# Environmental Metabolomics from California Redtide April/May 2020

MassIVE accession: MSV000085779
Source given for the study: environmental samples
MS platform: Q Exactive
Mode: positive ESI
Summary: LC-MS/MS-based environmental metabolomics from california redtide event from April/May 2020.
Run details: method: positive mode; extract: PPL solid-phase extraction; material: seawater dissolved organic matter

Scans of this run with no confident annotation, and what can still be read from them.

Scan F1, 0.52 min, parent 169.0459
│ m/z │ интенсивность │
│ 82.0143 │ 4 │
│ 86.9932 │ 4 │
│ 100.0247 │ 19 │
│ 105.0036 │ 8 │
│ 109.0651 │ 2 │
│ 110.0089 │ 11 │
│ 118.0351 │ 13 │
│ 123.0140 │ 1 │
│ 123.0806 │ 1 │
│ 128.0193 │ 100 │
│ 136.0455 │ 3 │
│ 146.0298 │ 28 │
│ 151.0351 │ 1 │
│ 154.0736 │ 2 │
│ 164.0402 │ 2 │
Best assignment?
Likely magnesium adduct ion: MgC5H9N2O3+.

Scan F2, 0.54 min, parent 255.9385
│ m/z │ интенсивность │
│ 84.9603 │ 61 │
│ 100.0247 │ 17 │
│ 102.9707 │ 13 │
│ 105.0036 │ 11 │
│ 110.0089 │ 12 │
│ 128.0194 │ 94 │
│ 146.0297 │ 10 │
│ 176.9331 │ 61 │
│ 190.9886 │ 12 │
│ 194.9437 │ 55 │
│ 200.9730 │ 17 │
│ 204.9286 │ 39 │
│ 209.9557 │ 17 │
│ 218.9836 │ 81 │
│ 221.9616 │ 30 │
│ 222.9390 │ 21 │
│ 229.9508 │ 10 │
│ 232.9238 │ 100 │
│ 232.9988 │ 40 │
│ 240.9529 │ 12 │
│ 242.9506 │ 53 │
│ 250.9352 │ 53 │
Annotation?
Reads as inorganic or metal-containing ion.

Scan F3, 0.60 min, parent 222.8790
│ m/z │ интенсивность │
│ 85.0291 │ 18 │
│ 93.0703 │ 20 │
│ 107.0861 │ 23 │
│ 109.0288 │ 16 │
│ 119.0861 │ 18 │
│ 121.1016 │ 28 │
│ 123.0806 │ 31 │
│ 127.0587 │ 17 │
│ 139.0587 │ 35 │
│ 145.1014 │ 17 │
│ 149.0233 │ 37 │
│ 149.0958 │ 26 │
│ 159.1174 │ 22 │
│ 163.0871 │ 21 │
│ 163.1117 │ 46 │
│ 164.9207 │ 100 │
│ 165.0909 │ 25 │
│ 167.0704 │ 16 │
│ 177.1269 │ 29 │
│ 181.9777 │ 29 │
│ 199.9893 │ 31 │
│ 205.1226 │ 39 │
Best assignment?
No confident formula. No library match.

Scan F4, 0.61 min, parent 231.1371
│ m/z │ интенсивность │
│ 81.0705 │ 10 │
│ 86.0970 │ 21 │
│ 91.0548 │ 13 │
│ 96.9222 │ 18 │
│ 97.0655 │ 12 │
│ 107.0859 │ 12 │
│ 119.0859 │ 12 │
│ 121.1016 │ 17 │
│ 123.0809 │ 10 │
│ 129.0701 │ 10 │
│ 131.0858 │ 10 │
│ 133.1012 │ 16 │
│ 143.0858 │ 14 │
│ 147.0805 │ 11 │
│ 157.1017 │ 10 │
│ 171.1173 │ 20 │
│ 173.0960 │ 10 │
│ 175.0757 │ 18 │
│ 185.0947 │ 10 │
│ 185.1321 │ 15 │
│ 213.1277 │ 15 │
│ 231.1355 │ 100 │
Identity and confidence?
Losses from the precursor: H2O to 213.1277, CH2O2 to 185.1321, C4H8 to 175.0757, C2H4O2 to 171.1173. By mass alone: 173.0960 C12H13O+, 171.1173 C13H15+, 157.1017 C12H13+, 143.0858 C11H11+, 131.0858 C10H11+, 129.0701 C10H9+, 119.0859 C9H11+, 107.0859 C8H11+, 86.0970 C5H12N+, 81.0705 C6H9+. Possible markers: 86.0970 (leucine or isoleucine immonium). No confident formula. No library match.

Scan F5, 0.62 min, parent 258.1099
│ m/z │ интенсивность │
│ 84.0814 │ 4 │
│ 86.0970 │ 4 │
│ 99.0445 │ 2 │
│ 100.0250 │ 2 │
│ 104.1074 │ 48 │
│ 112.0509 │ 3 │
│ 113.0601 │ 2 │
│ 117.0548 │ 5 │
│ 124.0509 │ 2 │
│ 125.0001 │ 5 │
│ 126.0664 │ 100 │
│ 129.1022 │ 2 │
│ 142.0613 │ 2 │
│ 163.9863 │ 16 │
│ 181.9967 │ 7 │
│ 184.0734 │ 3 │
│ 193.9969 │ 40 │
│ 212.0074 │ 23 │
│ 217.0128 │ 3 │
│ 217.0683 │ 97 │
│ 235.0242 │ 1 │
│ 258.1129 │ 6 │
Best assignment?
Tentative composition C8H21NO6P+. Much of the strong signal is not assigned to this ion.

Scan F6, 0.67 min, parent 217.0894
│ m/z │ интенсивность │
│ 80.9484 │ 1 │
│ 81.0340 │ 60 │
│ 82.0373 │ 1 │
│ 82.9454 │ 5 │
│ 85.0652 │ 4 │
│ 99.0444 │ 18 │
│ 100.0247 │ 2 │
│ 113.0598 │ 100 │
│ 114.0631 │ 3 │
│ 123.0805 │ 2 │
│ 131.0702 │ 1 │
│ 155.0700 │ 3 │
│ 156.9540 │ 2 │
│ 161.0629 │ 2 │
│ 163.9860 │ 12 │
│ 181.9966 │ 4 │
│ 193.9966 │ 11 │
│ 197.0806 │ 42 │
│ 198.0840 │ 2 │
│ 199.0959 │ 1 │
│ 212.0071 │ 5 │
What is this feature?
By mass alone: 113.0598 C6H9O2+, 99.0444 C5H7O2+, 81.0340 C5H5O+. No confident formula. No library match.

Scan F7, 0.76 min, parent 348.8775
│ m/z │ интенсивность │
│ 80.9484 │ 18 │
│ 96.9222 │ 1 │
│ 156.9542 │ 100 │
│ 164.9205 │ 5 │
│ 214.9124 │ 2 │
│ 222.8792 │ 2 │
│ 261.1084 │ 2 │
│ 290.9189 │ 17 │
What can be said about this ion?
Reads as inorganic or metal-containing ion.

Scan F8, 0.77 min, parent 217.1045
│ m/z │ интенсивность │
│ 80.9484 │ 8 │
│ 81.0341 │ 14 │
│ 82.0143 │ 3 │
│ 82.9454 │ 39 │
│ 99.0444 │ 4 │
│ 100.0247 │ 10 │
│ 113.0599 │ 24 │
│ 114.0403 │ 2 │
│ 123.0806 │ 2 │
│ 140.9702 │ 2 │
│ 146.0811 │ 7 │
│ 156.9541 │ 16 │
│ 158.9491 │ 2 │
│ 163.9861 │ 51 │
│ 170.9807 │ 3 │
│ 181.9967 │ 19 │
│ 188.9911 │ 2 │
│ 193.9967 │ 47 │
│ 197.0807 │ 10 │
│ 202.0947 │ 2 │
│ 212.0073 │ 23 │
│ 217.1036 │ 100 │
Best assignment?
Reads as inorganic or metal-containing ion. This scan alone may not settle the call.
